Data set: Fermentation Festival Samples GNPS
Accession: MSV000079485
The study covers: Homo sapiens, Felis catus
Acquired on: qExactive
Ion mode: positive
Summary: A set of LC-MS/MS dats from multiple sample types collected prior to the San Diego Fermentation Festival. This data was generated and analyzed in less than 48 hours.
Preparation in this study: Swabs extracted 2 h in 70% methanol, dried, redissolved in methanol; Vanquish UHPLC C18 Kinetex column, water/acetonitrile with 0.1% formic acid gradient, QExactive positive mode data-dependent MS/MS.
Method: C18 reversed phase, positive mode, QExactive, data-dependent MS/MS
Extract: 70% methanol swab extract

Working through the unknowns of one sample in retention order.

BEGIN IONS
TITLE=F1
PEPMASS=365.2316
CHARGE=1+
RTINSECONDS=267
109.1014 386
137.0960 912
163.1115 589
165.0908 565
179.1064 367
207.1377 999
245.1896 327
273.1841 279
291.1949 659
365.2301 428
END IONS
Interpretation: Low-mass fragments fit 137.0960 C9H13O+, 109.1014 C8H13+.

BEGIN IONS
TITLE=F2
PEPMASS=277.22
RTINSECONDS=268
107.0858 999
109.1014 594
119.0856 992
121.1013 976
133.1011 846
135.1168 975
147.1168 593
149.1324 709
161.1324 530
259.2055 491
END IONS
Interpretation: No annotation.

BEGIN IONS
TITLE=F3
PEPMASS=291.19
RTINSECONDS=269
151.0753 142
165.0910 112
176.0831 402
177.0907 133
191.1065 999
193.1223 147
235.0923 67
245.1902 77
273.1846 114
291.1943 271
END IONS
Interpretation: Unknown.

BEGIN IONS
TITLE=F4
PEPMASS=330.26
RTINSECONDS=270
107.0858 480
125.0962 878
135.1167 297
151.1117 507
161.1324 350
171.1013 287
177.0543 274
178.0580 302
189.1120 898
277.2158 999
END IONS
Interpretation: Low-mass fragments fit 125.0962 C8H13O+, 107.0858 C8H11+.

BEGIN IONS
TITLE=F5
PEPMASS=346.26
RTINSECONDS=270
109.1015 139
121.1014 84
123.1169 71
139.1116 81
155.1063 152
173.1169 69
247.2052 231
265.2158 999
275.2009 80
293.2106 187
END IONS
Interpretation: Low-mass fragments fit 139.1116 C9H15O+, 123.1169 C9H15+, 121.1014 C9H13+, 109.1015 C8H13+.

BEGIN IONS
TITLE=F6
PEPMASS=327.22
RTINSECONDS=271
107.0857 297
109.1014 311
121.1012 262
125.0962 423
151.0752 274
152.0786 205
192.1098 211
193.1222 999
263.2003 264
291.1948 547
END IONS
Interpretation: Low-mass fragments fit 125.0962 C8H13O+, 121.1012 C9H13+, 109.1014 C8H13+, 107.0857 C8H11+.

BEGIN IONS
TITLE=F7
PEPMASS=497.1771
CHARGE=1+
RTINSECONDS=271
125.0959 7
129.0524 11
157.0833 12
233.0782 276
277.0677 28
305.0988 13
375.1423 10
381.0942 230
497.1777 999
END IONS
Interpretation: Not annotated.

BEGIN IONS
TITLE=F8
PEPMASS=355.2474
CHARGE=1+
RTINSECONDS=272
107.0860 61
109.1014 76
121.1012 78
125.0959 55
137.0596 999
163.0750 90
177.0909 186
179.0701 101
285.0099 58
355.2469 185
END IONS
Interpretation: Low-mass fragments fit 121.1012 C9H13+, 109.1014 C8H13+, 107.0860 C8H11+.
